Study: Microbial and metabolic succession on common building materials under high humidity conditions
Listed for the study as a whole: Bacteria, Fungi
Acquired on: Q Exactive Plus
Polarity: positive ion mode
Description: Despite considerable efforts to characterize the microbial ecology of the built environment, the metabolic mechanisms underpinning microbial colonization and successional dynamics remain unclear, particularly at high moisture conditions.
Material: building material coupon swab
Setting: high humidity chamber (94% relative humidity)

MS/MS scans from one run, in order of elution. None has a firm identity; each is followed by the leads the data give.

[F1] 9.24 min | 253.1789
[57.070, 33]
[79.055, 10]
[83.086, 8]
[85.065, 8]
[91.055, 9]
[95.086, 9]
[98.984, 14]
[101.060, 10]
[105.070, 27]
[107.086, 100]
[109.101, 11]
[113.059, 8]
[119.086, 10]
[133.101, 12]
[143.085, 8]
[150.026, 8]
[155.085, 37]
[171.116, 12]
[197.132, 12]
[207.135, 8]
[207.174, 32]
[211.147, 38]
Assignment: Ion C15H25O3+, likely [M+H]+ of C15H24O3; structure open.
Peak assignments: 207.174 C14H23O+; 171.116 C13H15+; 155.085 C12H11+; 133.101 C10H13+; 119.086 C9H11+; 113.059 C6H9O2+; 109.101 C8H13+; 107.086 C8H11+; 105.070 C8H9+; 101.060 C5H9O2+; 95.086 C7H11+; 91.055 C7H7+; 85.065 C5H9O+; 83.086 C6H11+; 79.055 C6H7+; 57.070 C4H9+

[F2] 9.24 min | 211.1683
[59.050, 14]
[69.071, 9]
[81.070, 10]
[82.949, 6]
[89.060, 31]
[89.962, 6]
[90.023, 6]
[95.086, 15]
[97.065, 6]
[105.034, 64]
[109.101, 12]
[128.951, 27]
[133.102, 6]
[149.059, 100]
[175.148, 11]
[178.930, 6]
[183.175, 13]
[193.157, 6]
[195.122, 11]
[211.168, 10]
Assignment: Ion C13H23O2+, likely [M+H]+ of C13H22O2; structure open.

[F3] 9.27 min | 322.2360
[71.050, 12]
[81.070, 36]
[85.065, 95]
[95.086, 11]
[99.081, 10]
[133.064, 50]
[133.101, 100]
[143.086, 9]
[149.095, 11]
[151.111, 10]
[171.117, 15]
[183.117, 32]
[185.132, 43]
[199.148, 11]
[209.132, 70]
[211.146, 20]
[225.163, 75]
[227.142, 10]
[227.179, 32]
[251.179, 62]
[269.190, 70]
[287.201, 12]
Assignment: Ion formula probably C19H32NO3+.
Peak assignments: 287.201 C19H27O2+; 269.190 C19H25O+; 251.179 C19H23+; 227.179 C17H23+; 227.142 C16H19O+; 225.163 C17H21+; 209.132 C16H17+; 171.117 C13H15+; 151.111 C10H15O+; 149.095 C10H13O+; 143.086 C11H11+; 133.101 C10H13+; 133.064 C9H9O+; 99.081 C6H11O+; 95.086 C7H11+; 85.065 C5H9O+; 81.070 C6H9+; 71.050 C4H7O+

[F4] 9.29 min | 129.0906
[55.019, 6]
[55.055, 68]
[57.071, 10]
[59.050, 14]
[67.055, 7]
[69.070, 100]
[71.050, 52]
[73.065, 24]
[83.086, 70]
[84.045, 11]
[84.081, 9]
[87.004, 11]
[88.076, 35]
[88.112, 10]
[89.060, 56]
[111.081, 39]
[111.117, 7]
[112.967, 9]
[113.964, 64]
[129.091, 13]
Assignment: Ion C7H13O2+, likely [M+H]+ of C7H12O2; structure open.
Peak assignments: 129.091 C7H13O2+ precursor; 111.081 C7H11O+; 83.086 C6H11+; 73.065 C4H9O+; 71.050 C4H7O+; 69.070 C5H9+; 67.055 C5H7+; 59.050 C3H7O+; 57.071 C4H9+; 55.055 C4H7+

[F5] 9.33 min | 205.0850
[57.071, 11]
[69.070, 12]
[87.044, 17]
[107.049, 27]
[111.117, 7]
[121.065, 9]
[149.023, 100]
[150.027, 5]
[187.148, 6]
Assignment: Tentatively Monobutyl phthalate, CCCCOC(=O)c1ccccc1C(=O)O (C12H14O4, [M+H-H2O]+).
Peak assignments: 149.023 C8H5O3+; 121.065 C8H9O+; 107.049 C7H7O+; 87.044 C4H7O2+; 69.070 C5H9+; 57.071 C4H9+
Structure candidates for C12H14O4 [M+H-H2O]+, most likely first: Monobutyl phthalate, CCCCOC(=O)c1ccccc1C(=O)O 0.63; other 0.37

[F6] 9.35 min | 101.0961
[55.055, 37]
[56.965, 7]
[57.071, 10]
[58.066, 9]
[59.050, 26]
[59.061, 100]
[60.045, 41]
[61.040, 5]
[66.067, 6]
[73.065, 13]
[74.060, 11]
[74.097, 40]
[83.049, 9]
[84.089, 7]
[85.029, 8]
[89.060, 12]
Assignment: Ion C6H13O+, likely [M+H]+ of C6H12O; structure open. Some main peaks are unassigned, so the spectrum may be mixed.

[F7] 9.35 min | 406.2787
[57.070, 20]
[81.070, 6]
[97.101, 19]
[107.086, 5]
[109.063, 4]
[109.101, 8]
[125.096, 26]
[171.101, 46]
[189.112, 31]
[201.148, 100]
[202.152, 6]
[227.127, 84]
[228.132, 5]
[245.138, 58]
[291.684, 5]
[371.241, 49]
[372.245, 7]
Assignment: Ion formula probably C20H40NO7+.
Peak assignments: 371.241 C20H35O6+; 245.138 C12H21O5+; 201.148 C11H21O3+; 189.112 C9H17O4+; 171.101 C9H15O3+; 125.096 C8H13O+; 109.101 C8H13+; 107.086 C8H11+; 97.101 C7H13+; 81.070 C6H9+; 57.070 C4H9+

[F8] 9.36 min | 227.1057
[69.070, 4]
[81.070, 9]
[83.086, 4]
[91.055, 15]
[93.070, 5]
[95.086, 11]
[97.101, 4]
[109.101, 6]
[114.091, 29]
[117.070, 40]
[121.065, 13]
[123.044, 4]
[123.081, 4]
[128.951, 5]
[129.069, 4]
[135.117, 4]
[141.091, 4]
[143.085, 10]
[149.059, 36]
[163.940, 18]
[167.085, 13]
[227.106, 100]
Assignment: Tentatively Pinosylvin methyl ether, COc1cc(O)cc(C=Cc2ccccc2)c1 (C15H14O2, [M+H]+).
Peak assignments: 227.106 C15H15O2+ precursor; 167.085 C13H11+; 149.059 C9H9O2+; 143.085 C11H11+; 129.069 C10H9+; 123.081 C8H11O+; 123.044 C7H7O2+; 121.065 C8H9O+; 117.070 C9H9+; 95.086 C7H11+; 93.070 C7H9+; 91.055 C7H7+; 81.070 C6H9+; 69.070 C5H9+
Structure candidates for C15H14O2 [M+H]+, most likely first: Pinosylvin methyl ether, COc1cc(O)cc(C=Cc2ccccc2)c1 0.52; other 0.48

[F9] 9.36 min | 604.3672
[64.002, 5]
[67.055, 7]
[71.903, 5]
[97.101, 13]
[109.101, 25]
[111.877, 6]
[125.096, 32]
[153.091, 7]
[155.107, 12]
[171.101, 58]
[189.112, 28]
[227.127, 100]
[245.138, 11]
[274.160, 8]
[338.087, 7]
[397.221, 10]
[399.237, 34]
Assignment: Ion formula probably C30H54NO11+.
Peak assignments: 399.237 C21H35O7+; 397.221 C21H33O7+; 274.160 C20H20N+; 245.138 C12H21O5+; 227.127 C12H19O4+; 189.112 C9H17O4+; 171.101 C9H15O3+; 155.107 C9H15O2+; 153.091 C9H13O2+; 125.096 C8H13O+; 109.101 C8H13+; 97.101 C7H13+; 67.055 C5H7+

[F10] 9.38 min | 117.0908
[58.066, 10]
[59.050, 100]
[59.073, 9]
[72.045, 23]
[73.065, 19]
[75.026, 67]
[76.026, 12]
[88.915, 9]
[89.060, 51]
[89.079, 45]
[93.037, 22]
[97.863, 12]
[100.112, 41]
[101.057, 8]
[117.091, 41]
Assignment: Ion formula probably C6H13O2+. Possibly formed in the source.

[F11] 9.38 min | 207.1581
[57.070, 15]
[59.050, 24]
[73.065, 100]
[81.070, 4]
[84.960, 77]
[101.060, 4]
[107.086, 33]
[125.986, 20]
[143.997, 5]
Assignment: Ion C10H23O4+, likely [M+H]+ of C10H22O4; structure open. Class: Organooxygen compounds. This scan alone may not settle the call.
Peak assignments: 107.086 C8H11+; 101.060 C5H9O2+; 81.070 C6H9+; 73.065 C4H9O+; 59.050 C3H7O+; 57.070 C4H9+
Structure candidates for C10H22O4 [M+H]+, most likely first: COCC(C)OCC(C)OCC(C)O 0.39; 2-[2-(2-methoxypropoxy)propoxy]propan-1-ol, COC(C)COC(C)COC(C)CO 0.09; 2-[1-(1-methoxypropan-2-yloxy)propan-2-yloxy]propan-1-ol, COCC(C)OCC(C)OC(C)CO 0.03; 1-[1-(2-methoxypropoxy)propan-2-yloxy]propan-2-ol, COC(C)COCC(C)OCC(C)O 0.03; other 0.46

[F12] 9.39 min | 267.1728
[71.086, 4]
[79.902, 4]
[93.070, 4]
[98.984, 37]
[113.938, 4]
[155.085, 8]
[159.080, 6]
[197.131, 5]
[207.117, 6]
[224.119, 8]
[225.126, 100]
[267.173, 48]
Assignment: Ion C19H23O+, likely [M+H]+ of C19H22O; structure open.
Peak assignments: 267.173 C19H23O+ precursor; 225.126 C16H17O+; 207.117 C16H15+; 197.131 C15H17+; 159.080 C11H11O+; 155.085 C12H11+; 93.070 C7H9+; 71.086 C5H11+

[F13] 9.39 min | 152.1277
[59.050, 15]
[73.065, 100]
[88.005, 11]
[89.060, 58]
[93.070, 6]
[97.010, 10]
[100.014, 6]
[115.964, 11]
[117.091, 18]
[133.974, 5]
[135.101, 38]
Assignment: Tentatively 2-(2-Ethoxyethoxy)ethanol, CCOCCOCCO (C6H14O3, [M+NH4]+). Class: Organooxygen compounds.
Peak assignments: 135.101 C6H15O3+; 117.091 C6H13O2+; 89.060 C4H9O2+; 73.065 C4H9O+; 59.050 C3H7O+
Structure candidates for C6H14O3 [M+NH4]+, most likely first: 2-(2-Ethoxyethoxy)ethanol, CCOCCOCCO 0.64; other 0.36

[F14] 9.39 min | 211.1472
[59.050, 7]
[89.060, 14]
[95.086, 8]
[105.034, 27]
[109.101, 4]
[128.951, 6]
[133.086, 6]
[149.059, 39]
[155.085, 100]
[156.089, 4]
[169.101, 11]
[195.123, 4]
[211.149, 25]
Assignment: Ion formula probably C16H19+.
Peak assignments: 211.149 C16H19+ precursor; 169.101 C13H13+; 155.085 C12H11+; 109.101 C8H13+; 95.086 C7H11+

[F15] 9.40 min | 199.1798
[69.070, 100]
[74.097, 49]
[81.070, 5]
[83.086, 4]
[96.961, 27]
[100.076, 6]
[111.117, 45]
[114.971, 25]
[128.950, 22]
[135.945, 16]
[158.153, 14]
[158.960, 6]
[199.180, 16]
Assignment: Ion formula probably C11H23N2O+. This spectrum alone may not be enough to confirm it.
Peak assignments: 199.180 C11H23N2O+ precursor; 158.153 C9H20NO+; 111.117 C8H15+; 100.076 C5H10NO+; 83.086 C6H11+; 81.070 C6H9+; 74.097 C4H12N+; 69.070 C5H9+
Structure candidates for C11H22N2O [M+H]+, most likely first: 3-cyclohexyl-1,1-diethylurea, CCN(CC)C(=O)NC1CCCCC1 0.15; other 0.85

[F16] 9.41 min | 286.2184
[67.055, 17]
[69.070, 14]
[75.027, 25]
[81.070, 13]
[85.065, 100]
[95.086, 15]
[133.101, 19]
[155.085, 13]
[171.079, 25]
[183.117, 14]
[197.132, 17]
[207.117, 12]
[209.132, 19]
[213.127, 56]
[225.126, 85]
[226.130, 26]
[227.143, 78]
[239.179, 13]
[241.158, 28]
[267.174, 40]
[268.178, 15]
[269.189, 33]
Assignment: Fragments with one fitting formula: 133.101 C10H13+, 95.086 C7H11+, 85.065 C5H9O+, 81.070 C6H9+, 69.070 C5H9+, 67.055 C5H7+. No confident formula. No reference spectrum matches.

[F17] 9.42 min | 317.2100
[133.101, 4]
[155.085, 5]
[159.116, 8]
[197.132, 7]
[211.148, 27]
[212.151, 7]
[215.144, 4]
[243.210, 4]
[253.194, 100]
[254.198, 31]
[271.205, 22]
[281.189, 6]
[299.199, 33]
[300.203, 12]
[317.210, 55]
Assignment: Ion C20H29O3+, likely [M+H]+ of C20H28O3; structure open.
Peak assignments: 317.210 C20H29O3+ precursor; 299.199 C20H27O2+; 281.189 C20H25O+; 271.205 C19H27O+; 253.194 C19H25+; 243.210 C18H27+; 215.144 C15H19O+; 211.148 C16H19+; 197.132 C15H17+; 159.116 C12H15+; 155.085 C12H11+; 133.101 C10H13+
Structure candidates for C20H28O3 [M+H]+, most likely first: CC(C)c1ccc2c(c1)C(O)CC1C(C)(C(=O)O)CCCC21C 0.29; CC(C)c1ccc2c(c1)C(O)CC1(C)C(C(=O)O)CCCC21C 0.07; CC(C)c1ccc2c(c1)CCC1C(CO)(C(=O)O)CCCC21C 0.04; CC(C)C1=CCC2C(=CCC3C(C)(C(=O)O)CCCC23C)C1=O 0.03; other 0.57

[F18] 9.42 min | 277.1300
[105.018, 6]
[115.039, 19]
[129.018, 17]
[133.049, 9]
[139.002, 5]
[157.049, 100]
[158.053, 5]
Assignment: Fragments with one fitting formula: 115.039 C5H7O3+. No confident formula. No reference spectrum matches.

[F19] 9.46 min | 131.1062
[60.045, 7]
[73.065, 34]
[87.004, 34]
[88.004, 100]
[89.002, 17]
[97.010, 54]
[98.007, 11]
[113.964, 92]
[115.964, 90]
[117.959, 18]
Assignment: Ion C7H15O2+, likely [M+H]+ of C7H14O2; structure open. Some main peaks are unassigned, so the spectrum may be mixed.

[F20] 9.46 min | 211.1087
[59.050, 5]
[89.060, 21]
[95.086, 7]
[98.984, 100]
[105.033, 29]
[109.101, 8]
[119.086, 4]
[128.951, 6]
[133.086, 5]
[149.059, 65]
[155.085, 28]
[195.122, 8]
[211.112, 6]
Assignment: Ion C8H20O4P+, likely [M+H]+ of C8H19O4P; structure open.

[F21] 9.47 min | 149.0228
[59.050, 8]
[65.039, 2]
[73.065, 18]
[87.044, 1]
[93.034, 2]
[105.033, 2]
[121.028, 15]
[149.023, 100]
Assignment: Composition C8H5O3+; not identified further.

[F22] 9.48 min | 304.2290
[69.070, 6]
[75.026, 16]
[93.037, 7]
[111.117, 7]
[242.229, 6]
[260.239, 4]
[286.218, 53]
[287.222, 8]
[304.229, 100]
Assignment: Mass differences fit H2O to 286.218. Formula candidates: C16H34NO2S+ (71% of fragment height). The first would be C16H33NO2S as [M+H]+. If C16H34NO2S+: assigned ions: 286.218 C16H32NOS+, 111.117 C8H15+, 93.037 C3H9OS+, 75.026 C3H7S+, 69.070 C5H9+. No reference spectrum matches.
